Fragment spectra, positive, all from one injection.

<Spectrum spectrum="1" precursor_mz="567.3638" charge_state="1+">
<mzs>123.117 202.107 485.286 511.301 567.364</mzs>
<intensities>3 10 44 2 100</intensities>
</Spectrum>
Fragments: 511.301 C26H43N2O8+, 485.286 C24H41N2O8+, 202.107 C9H16NO4+, 123.117 C9H15+. C30H51N2O8+; most likely C30H50N2O8 as [M+H]+. No structure assigned. Confidence 0.74. RT = 14.3 min

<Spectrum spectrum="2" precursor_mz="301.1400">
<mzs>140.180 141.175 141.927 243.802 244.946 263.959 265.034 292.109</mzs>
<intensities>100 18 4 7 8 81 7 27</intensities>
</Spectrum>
Best ion formula, uncertain: C16H22NaO4+. This scan alone may not settle the call. Some main peaks are unassigned, so the spectrum may be mixed. RT = 14.9 min

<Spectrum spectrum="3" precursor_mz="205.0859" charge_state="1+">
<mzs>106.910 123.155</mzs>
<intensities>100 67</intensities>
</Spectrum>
Best ion formula, uncertain: C12H13O3+. This scan alone may not settle the call. RT = 14.6 min

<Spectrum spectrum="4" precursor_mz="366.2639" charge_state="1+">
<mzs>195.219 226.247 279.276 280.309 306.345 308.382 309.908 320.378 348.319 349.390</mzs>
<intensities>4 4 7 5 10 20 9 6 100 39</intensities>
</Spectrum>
Best ion formula, uncertain: C21H36NO4+. This scan alone may not settle the call. Some main peaks are unassigned, so the spectrum may be mixed. RT = 14.7 min

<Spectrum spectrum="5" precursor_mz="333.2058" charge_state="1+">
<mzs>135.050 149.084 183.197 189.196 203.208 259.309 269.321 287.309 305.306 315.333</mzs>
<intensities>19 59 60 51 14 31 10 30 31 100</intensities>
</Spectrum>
Ion formula C20H29O4+; adduct and structure open. This scan alone may not settle the call. Some main peaks are unassigned, so the spectrum may be mixed. RT = 15.2 min

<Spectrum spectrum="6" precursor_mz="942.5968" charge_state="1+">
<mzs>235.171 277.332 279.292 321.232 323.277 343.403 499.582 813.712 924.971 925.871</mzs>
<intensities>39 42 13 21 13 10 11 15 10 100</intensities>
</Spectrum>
Ion formula C46H88NO18+; adduct and structure open. This scan alone may not settle the call. Some main peaks are unassigned, so the spectrum may be mixed. RT = 14.5 min

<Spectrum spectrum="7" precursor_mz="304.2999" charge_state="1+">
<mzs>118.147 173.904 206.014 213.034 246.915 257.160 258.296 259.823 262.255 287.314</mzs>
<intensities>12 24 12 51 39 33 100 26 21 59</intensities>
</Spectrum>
Mass differences fit C3H6 to 262.255. Best ion formula, uncertain: C21H38N+. Some main peaks are unassigned, so the spectrum may be mixed. RT = 14.0 min

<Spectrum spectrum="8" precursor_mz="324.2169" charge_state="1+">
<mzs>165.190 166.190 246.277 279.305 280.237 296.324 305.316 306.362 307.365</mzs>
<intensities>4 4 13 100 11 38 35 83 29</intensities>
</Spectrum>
Best ion formula, uncertain: C18H30NO4+. This scan alone may not settle the call. Some main peaks are unassigned, so the spectrum may be mixed. RT = 14.3 min

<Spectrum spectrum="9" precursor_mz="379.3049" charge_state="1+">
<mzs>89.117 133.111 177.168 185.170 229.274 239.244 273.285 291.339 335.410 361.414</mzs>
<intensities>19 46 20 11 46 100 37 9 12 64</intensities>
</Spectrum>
Ion formula C20H43O6+; adduct and structure open. This scan alone may not settle the call. Some main peaks are unassigned, so the spectrum may be mixed. RT = 15.1 min

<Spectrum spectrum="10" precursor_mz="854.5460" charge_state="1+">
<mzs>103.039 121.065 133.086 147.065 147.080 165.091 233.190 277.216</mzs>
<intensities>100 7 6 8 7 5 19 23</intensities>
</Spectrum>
Tentatively CCCCCCCCc1ccc(OCCOCCOCCOCCOCCOCCOCCOCCOCCOCCOCCOCCOCCOCC(=O)O)cc1 or a related isomer (C42H76O16, [M+NH4]+). Confidence 0.51. RT = 14.7 min.
Candidates for C42H76O16 [M+NH4]+, with the chance of each: CCCCCCCCc1ccc(OCCOCCOCCOCCOCCOCCOCCOCCOCCOCCOCCOCCOCCOCC(=O)O)cc1, p=30%; CC(C)(C)CC(C)(C)c1ccc(OCCOCCOCCOCCOCCOCCOCCOCCOCCOCCOCCOCCOCCOCC(=O)O)cc1 (in silico), p=12%; other, p=58%

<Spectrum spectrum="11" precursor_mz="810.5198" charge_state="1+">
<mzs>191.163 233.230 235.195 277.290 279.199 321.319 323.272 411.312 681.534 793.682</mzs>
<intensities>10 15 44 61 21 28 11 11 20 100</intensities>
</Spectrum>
Ion formula C40H76NO15+; adduct and structure open. This scan alone may not settle the call. RT = 14.9 min

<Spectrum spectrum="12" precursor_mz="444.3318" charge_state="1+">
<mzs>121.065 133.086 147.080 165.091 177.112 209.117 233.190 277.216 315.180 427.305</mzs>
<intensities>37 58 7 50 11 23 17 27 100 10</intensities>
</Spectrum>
Mass differences fit NH3 to 427.305. Fragment formulas: 427.305 C24H43O6+, 315.180 C16H27O6+, 233.190 C16H25O+, 209.117 C12H17O3+, 165.091 C10H13O2+, 121.065 C8H9O+. Likely CC(C)(C)CC(C)(C)c1ccc(OCCOCCOCCOCCOCCO)cc1 (C24H42O6, [M+NH4]+). Confidence 0.71. RT = 15.1 min.
Candidates for C24H42O6 [M+NH4]+, with the chance of each: CC(C)(C)CC(C)(C)c1ccc(OCCOCCOCCOCCOCCO)cc1, p=71%; CCCCCC(C)(C)c1ccc(OCCOCCOCCOCCOCCO)cc1, p=4%; other, p=25%

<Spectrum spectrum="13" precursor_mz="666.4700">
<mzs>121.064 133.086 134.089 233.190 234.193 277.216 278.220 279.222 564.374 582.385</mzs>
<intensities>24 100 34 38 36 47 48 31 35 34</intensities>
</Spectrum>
Best ion formula, uncertain: C34H66NO11+. What was isolated is the M+2 isotope of that ion. Confidence 0.52. RT = 13.9 min

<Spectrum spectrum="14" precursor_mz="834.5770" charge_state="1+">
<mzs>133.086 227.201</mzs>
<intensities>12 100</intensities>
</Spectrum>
Fragment formulas: 227.201 C14H27O2+, 133.086 C6H13O3+. Tentatively CCCCCCCCCCCC(=O)OCCOCCOCCOCCOCCOCCOCCOCCOCCOCCOCCOCCOCCOCCO or a related isomer (C40H80O16, [M+NH4]+). Confidence 0.51. RT = 14.9 min.
Candidates for C40H80O16 [M+NH4]+, with the chance of each: CCCCCCCCCCCC(=O)OCCOCCOCCOCCOCCOCCOCCOCCOCCOCCOCCOCCOCCOCCO, p=51%; other, p=49%

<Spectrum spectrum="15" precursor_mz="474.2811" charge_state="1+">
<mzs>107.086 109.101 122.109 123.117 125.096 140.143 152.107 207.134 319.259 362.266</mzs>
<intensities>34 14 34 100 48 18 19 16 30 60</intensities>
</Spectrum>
Low-mass fragments fit 140.143 C9H18N+, 123.117 C9H15+, 107.086 C8H11+. Formula candidates: C25H41NNaO6+ (score 0.09, explains 93%). RT = 14.5 min

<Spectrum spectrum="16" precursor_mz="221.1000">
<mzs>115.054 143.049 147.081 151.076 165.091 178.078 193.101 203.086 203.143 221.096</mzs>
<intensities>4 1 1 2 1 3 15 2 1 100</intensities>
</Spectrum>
Low-mass fragments fit 115.054 C9H7+. RT = 14.7 min

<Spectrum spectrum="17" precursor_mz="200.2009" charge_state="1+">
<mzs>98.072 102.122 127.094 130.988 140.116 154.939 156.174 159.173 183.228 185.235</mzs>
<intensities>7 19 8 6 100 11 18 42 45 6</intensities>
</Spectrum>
Best ion formula, uncertain: C12H26NO+. Some main peaks are unassigned, so the spectrum may be mixed. RT = 14.0 min

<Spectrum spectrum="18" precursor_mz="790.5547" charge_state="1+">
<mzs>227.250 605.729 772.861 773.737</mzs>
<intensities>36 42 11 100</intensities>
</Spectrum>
Best ion formula, uncertain: C38H80NO15+. This scan alone may not settle the call. Some main peaks are unassigned, so the spectrum may be mixed. RT = 15.0 min

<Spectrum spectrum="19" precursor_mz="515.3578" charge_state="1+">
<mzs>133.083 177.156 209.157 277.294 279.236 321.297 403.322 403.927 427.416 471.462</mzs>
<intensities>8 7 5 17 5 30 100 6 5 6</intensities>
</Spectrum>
[M+H]+ of C28H50O8; best candidate, uncertain: CC(C)(C)CC(C)(C)c1ccc(OCCOCCOCCOCCOCCOCCOCCO)cc1. This scan alone may not settle the call. Confidence 0.61. RT = 14.7 min.
Candidates for C28H50O8 [M+H]+, with the chance of each: CC(C)(C)CC(C)(C)c1ccc(OCCOCCOCCOCCOCCOCCOCCO)cc1, p=61%; CCCCCCCCc1ccc(OCCOCCOCCOCCOCCOCCOCCO)cc1, p=3%; other, p=36%

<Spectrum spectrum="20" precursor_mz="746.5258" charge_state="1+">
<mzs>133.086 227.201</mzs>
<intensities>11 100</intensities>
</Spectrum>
Assigned ions: 227.201 C14H27O2+, 133.086 C6H13O3+. Tentatively CCCCCCCCCCCC(=O)OCCOCCOCCOCCOCCOCCOCCOCCOCCOCCOCCOCCO or a related isomer (C36H72O14, [M+NH4]+). Confidence 0.51. RT = 15.2 min.
Candidates for C36H72O14 [M+NH4]+, with the chance of each: CCCCCCCCCCCC(=O)OCCOCCOCCOCCOCCOCCOCCOCCOCCOCCOCCOCCO, p=51%; other, p=49%

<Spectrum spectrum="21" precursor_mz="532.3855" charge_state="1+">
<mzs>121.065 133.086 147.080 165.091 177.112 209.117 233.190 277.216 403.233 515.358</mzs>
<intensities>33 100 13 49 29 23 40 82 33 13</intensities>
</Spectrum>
Mass differences fit NH3 to 515.358. Fragments: 277.216 C18H29O2+, 233.190 C16H25O+, 165.091 C10H13O2+, 121.065 C8H9O+. Likely CC(C)(C)CC(C)(C)c1ccc(OCCOCCOCCOCCOCCOCCOCCO)cc1 (C28H50O8, [M+NH4]+). Likely class: Benzene and substituted derivatives. Confidence 0.74. RT = 14.5 min.
Candidates for C28H50O8 [M+NH4]+, with the chance of each: CC(C)(C)CC(C)(C)c1ccc(OCCOCCOCCOCCOCCOCCOCCO)cc1, p=74%; other, p=26%

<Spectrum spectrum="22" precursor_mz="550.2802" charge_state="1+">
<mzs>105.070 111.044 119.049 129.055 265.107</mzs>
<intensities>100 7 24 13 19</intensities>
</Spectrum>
Low-mass fragments fit 105.070 C8H9+. Formula candidates: C32H40NO7+ (score 0.23, explains 100%). RT = 14.2 min

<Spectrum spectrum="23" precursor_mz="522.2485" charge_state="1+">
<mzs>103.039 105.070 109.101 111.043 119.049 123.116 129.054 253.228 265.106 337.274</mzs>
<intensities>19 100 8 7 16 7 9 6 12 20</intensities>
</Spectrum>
Low-mass fragments fit 109.101 C8H13+, 105.070 C8H9+, 103.039 C4H7O3+. RT = 14.2 min

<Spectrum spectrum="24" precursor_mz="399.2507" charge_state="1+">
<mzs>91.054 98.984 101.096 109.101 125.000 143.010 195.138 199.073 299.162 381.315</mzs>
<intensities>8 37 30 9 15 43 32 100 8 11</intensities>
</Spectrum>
Fragments: 199.073 C6H16O5P+, 143.010 C2H8O5P+, 98.984 H4O4P+. Likely Tri(butoxyethyl)phosphate, CCCCOCCOP(=O)(OCCOCCCC)OCCOCCCC (C18H39O7P, [M+H]+). Confidence 0.78. RT = 14.7 min.
Candidates for C18H39O7P [M+H]+, with the chance of each: Tri(butoxyethyl)phosphate, CCCCOCCOP(=O)(OCCOCCCC)OCCOCCCC, p=78%; tris[1-(2-methylpropoxy)ethyl] phosphate, CC(C)COC(C)OP(=O)(OC(C)OCC(C)C)OC(C)OCC(C)C, p=8%; tris[2-(2-methylpropoxy)ethyl] phosphate, CC(C)COCCOP(=O)(OCCOCC(C)C)OCCOCC(C)C, p=4%; other, p=10%

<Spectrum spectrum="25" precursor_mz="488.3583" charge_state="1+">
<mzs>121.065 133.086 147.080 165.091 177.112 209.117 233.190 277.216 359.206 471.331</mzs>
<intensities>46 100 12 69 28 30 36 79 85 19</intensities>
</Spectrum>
Mass differences fit NH3 to 471.331. Assigned ions: 359.206 C18H31O7+, 233.190 C16H25O+, 165.091 C10H13O2+, 121.065 C8H9O+. Likely CC(C)(C)CC(C)(C)c1ccc(OCCOCCOCCOCCOCCOCCO)cc1 (C26H46O7, [M+NH4]+). Confidence 0.73. RT = 14.9 min.
Candidates for C26H46O7 [M+NH4]+, with the chance of each: CC(C)(C)CC(C)(C)c1ccc(OCCOCCOCCOCCOCCOCCO)cc1, p=73%; other, p=27%

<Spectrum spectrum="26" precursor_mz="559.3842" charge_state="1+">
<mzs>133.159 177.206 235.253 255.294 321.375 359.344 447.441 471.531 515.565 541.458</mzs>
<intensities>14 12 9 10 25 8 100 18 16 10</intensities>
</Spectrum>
Ion formula C30H55O9+; adduct and structure open. This scan alone may not settle the call. Some main peaks are unassigned, so the spectrum may be mixed. RT = 14.4 min

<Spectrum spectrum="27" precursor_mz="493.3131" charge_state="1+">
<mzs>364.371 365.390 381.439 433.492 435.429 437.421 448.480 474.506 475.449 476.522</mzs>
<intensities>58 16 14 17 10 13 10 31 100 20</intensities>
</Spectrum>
Ion formula C26H46NaO7+; adduct and structure open. Another ion of the same compound would help confirm this. RT = 15.0 min

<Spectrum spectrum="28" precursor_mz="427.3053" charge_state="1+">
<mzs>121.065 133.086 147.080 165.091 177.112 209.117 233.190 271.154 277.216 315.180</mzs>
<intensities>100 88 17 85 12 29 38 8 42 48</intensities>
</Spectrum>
Assigned ions: 165.091 C10H13O2+, 121.065 C8H9O+. [M+H]+ of C24H42O6; best candidate, uncertain: CC(C)(C)CC(C)(C)c1ccc(OCCOCCOCCOCCOCCO)cc1. Likely class: Benzene and substituted derivatives. Confidence 0.69. RT = 15.2 min.
Candidates for C24H42O6 [M+H]+, with the chance of each: CC(C)(C)CC(C)(C)c1ccc(OCCOCCOCCOCCOCCO)cc1, p=69%; CCCCCC(C)(C)c1ccc(OCCOCCOCCOCCOCCO)cc1, p=4%; other, p=27%

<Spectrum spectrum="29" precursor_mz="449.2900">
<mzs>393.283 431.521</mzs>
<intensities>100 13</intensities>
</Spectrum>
Best ion formula, uncertain: C24H42NaO6+. Another ion of the same compound would help confirm this. Some main peaks are unassigned, so the spectrum may be mixed. RT = 15.3 min

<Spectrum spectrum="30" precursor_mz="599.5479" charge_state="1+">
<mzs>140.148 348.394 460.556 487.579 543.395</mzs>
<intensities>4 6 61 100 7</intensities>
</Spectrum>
Ion formula C35H67N8+; adduct and structure open. This scan alone may not settle the call. Some main peaks are unassigned, so the spectrum may be mixed. RT = 14.9 min

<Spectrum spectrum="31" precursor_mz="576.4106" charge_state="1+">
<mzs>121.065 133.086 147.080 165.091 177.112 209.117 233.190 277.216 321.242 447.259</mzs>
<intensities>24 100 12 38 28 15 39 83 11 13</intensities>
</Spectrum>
Main product ions: 277.216 C18H29O2+, 233.190 C16H25O+, 177.112 C8H17O4+, 165.091 C10H13O2+, 133.086 C6H13O3+, 121.065 C8H9O+. [M+NH4]+ of C30H54O9; best candidate, uncertain: Anapoe-X-114, CC(C)(C)CC(C)(C)c1ccc(OCCOCCOCCOCCOCCOCCOCCOCCO)cc1. Confidence 0.61. RT = 14.3 min.
Candidates for C30H54O9 [M+NH4]+, with the chance of each: Anapoe-X-114, CC(C)(C)CC(C)(C)c1ccc(OCCOCCOCCOCCOCCOCCOCCOCCO)cc1, p=61%; other, p=39%

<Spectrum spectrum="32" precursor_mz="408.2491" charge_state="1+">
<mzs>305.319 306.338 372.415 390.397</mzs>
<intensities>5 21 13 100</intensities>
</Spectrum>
Best ion formula, uncertain: C21H34N3O5+. This scan alone may not settle the call. Some main peaks are unassigned, so the spectrum may be mixed. RT = 14.5 min

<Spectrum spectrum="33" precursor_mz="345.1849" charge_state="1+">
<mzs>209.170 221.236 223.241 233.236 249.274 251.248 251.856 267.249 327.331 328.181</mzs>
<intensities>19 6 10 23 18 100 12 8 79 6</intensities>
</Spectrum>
Best ion formula, uncertain: C24H25O2+. This scan alone may not settle the call. Some main peaks are unassigned, so the spectrum may be mixed. RT = 14.7 min

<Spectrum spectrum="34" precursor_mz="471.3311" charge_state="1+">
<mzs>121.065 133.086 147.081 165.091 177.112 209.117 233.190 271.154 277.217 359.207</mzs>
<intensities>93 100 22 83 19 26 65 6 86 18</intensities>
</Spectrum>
Assigned ions: 277.217 C18H29O2+, 165.091 C10H13O2+, 121.065 C8H9O+. [M+H]+ of C26H46O7; best candidate, uncertain: CC(C)(C)CC(C)(C)c1ccc(OCCOCCOCCOCCOCCOCCO)cc1. Likely class: Benzene and substituted derivatives. Confidence 0.67. RT = 15.0 min.
Candidates for C26H46O7 [M+H]+, with the chance of each: CC(C)(C)CC(C)(C)c1ccc(OCCOCCOCCOCCOCCOCCO)cc1, p=67%; other, p=33%

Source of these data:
Source: Homo sapiens
Instrument: LTQ Orbitrap Velos
Treatment: mock infection
Material: primary human airway epithelial cells
Method: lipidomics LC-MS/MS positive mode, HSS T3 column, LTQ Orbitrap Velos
Time: 48 h
Data set: Primary human airway epithelial cells lipidome response to an icMERS coronavirus MHAE003
